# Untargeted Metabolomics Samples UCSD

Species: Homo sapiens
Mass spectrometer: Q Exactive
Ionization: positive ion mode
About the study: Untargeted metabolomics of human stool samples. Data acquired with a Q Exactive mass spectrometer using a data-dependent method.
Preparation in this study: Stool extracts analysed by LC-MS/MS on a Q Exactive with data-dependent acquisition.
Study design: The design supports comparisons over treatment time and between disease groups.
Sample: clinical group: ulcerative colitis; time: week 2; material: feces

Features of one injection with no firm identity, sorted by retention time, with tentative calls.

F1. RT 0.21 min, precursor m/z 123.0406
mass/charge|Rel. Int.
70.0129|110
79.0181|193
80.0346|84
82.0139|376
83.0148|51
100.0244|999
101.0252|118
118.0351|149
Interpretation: Reads as magnesium adduct ion (MgC4H7N2O+). (p = 0.87)

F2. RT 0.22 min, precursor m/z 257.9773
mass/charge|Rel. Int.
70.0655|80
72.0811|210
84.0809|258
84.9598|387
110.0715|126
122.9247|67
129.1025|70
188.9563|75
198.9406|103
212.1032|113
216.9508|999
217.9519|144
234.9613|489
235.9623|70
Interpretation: Reads as inorganic or metal-containing ion. (p = 0.80)

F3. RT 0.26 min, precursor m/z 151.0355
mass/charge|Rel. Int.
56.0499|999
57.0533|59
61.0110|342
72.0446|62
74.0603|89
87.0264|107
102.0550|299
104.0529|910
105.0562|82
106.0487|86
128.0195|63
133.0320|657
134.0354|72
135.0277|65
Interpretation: Reads as magnesium adduct ion (MgC5H7N2O2+). This scan alone may not settle the call. (p = 0.77)

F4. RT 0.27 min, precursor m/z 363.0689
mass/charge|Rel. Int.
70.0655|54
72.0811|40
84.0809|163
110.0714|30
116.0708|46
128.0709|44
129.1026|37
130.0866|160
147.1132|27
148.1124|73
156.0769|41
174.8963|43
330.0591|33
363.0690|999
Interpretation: Fragments with one fitting formula: 156.0769 C6H10N3O2+, 148.1124 C10H14N+, 147.1132 C6H15N2O2+, 130.0866 C6H12NO2+, 129.1026 C6H13N2O+, 128.0709 C6H10NO2+, 116.0708 C5H10NO2+, 110.0714 C5H8N3+, 84.0809 C5H10N+, 72.0811 C4H10N+, 70.0655 C4H8N+. Commonly read as 110.0714 (histidine immonium), 84.0809 (lysine or pipecolate immonium), 70.0655 (proline immonium), though other structures fit. No confident formula. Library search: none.

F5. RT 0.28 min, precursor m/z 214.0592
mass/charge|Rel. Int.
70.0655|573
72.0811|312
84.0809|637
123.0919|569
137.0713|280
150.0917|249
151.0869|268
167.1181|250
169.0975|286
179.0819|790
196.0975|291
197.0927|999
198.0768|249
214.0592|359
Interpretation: C6H13KN3O3+; most likely C6H13N3O3 as [M+K]+. No structure assigned.

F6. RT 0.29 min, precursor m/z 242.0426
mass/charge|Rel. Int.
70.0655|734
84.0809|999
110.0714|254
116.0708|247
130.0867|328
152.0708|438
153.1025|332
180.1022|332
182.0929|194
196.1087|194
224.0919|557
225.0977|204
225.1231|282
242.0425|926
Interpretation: Tentative composition C8H13KNO5+. This ion alone may not settle the call. (p = 0.89).
Annotated peaks: 70.0655 C4H8N+; 84.0809 C5H10N+; 116.0708 C5H10NO2+; 130.0867 C6H12NO2+; 152.0708 C8H10NO2+ (loss of H3KO3); 242.0425 precursor

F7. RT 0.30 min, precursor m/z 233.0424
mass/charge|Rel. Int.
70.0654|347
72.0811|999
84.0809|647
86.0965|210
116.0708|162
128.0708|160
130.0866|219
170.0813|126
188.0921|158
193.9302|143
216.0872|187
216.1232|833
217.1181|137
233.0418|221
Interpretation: Fragments with one fitting formula: 128.0708 C6H10NO2+, 116.0708 C5H10NO2+, 84.0809 C5H10N+, 72.0811 C4H10N+, 70.0654 C4H8N+. Commonly read as 84.0809 (lysine or pipecolate immonium), 70.0654 (proline immonium), though other structures fit. No confident formula. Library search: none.

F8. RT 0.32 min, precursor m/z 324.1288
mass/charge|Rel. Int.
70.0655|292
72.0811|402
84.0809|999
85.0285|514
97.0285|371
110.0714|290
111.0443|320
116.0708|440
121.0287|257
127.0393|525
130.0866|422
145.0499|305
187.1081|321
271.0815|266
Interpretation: Ion formula C12H22NO9+; adduct and structure open. This scan alone may not settle the call. (p = 0.91).
Annotated peaks: 85.0285 C4H5O2+; 97.0285 C5H5O2+; 111.0443 C6H7O2+; 121.0287 C7H5O2+; 127.0393 C6H7O3+; 145.0499 C6H9O4+; 271.0815 C12H15O7+ (loss of 2 H2O + NH3)

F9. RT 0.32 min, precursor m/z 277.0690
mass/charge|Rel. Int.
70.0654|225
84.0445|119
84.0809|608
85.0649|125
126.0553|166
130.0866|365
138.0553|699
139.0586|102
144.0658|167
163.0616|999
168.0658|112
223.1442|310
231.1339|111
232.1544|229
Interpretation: Fragments with one fitting formula: 168.0658 C8H10NO3+, 144.0658 C6H10NO3+, 138.0553 C7H8NO2+, 130.0866 C6H12NO2+, 126.0553 C6H8NO2+, 85.0649 C5H9O+, 84.0809 C5H10N+, 84.0445 C4H6NO+, 70.0654 C4H8N+. Commonly read as 84.0809 (lysine or pipecolate immonium), 70.0654 (proline immonium), though other structures fit. No confident formula. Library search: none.

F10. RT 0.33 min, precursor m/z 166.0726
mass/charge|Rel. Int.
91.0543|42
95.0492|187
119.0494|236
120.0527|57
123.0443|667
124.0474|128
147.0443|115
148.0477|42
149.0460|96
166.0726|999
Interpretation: Tentative composition C6H8N5O+.

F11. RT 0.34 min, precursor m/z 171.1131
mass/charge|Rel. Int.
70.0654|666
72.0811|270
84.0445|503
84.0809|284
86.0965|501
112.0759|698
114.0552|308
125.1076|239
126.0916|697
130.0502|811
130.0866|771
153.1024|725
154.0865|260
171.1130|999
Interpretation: Ion formula C8H15N2O2+; adduct and structure open. (p = 0.99).
Annotated peaks: 70.0654 C4H8N+; 72.0811 C4H10N+ (loss of C4H5NO2); 84.0445 C4H6NO+ (loss of C4H9NO); 84.0809 C5H10N+ (loss of C3H5NO2); 86.0965 C5H12N+ (loss of C3H3NO2); 112.0759 C6H10NO+ (loss of C2H5NO); 114.0552 C5H8NO2+ (loss of C3H7N); 125.1076 C7H13N2+ (loss of CH2O2); 126.0916 C7H12NO+ (loss of CH3NO); 130.0866 C6H12NO2+ (loss of C2H3N); 153.1024 C8H13N2O+ (loss of H2O); 154.0865 C8H12NO2+ (loss of NH3); 171.1130 precursor

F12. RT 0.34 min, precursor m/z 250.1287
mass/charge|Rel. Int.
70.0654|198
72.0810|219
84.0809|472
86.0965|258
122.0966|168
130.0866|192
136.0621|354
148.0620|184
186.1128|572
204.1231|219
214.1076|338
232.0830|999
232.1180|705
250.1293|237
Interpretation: C10H20NO6+; most likely C10H19NO6 as [M+H]+. No structure assigned. (p = 0.91).
Annotated peaks: 70.0654 C4H8N+; 72.0810 C4H10N+; 84.0809 C5H10N+; 86.0965 C5H12N+; 122.0966 C8H12N+; 130.0866 C6H12NO2+; 186.1128 C9H16NO3+ (loss of CH2O2 + H2O); 204.1231 C9H18NO4+ (loss of CH2O2); 214.1076 C10H16NO4+ (loss of 2 H2O); 232.1180 C10H18NO5+ (loss of H2O); 250.1293 precursor

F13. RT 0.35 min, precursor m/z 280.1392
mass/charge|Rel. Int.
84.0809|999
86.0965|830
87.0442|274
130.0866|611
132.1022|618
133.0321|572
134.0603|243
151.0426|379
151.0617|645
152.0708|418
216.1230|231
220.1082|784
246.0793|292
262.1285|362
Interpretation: Tentative composition C11H22NO7+. (p = 0.82).
Annotated peaks: 84.0809 C5H10N+; 86.0965 C5H12N+; 87.0442 C4H7O2+; 130.0866 C6H12NO2+; 132.1022 C6H14NO2+; 134.0603 C8H8NO+; 152.0708 C8H10NO2+; 216.1230 C10H18NO4+ (loss of CH2O2 + H2O); 262.1285 C11H20NO6+ (loss of H2O)
Ranked candidates for C11H21NO7 [M+H]+: CC(C)C(NCC(=O)C(O)C(O)C(O)CO)C(=O)O 19%; Fructosyl valine, CC(C)C(NC1(CO)OC(CO)C(O)C1O)C(=O)O 17%; N-(1-deoxy-fructopyranos-1-yl)-valine betaine, CC(C)C(NCC1(O)OCC(O)C(O)C1O)C(=O)O 8%; N-(1-Deoxy-1-fructosyl)valine, CC(C)C(NCC1(O)OC(CO)C(O)C1O)C(=O)O 5%; not listed 51%

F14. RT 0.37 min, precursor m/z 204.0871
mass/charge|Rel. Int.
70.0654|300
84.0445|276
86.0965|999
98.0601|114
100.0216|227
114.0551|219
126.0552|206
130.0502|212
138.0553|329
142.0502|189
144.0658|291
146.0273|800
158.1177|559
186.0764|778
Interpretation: C8H14NO5+; most likely C8H13NO5 as [M+H]+. No structure assigned. (p = 0.87).
Annotated peaks: 70.0654 C4H8N+; 84.0445 C4H6NO+; 86.0965 C5H12N+; 98.0601 C5H8NO+; 114.0551 C5H8NO2+ (loss of C3H6O3); 126.0552 C6H8NO2+ (loss of C2H6O3); 130.0502 C5H8NO3+ (loss of C3H6O2); 138.0553 C7H8NO2+ (loss of CH6O3); 142.0502 C6H8NO3+ (loss of C2H6O2); 144.0658 C6H10NO3+ (loss of C2H4O2); 186.0764 C8H12NO4+ (loss of H2O)
Ranked candidates for C8H13NO5 [M+H]+: 2-(propanoylamino)pentanedioic acid, CCC(=O)NC(CCC(=O)O)C(=O)O 24%; not listed 76%

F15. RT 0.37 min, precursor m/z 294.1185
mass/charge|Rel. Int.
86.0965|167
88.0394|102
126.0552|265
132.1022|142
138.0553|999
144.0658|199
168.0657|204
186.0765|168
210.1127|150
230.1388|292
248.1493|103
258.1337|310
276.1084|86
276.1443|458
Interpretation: [M+H]+ of C11H19NO8; best candidate, uncertain: N-Acetylmuramic Acid, CC(=O)NC1C(O)OC(CO)C(O)C1OC(C)C(=O)O. Likely class: Organooxygen compounds. (p = 0.61).
Annotated peaks: 86.0965 C5H12N+; 88.0394 C3H6NO2+; 126.0552 C6H8NO2+; 132.1022 C6H14NO2+; 138.0553 C7H8NO2+; 144.0658 C6H10NO3+; 168.0657 C8H10NO3+; 186.0765 C8H12NO4+; 276.1084 C11H18NO7+ (loss of H2O)
Ranked candidates for C11H19NO8 [M+H]+: N-Acetylmuramic Acid, CC(=O)NC1C(O)OC(CO)C(O)C1OC(C)C(=O)O 68%; not listed 32%
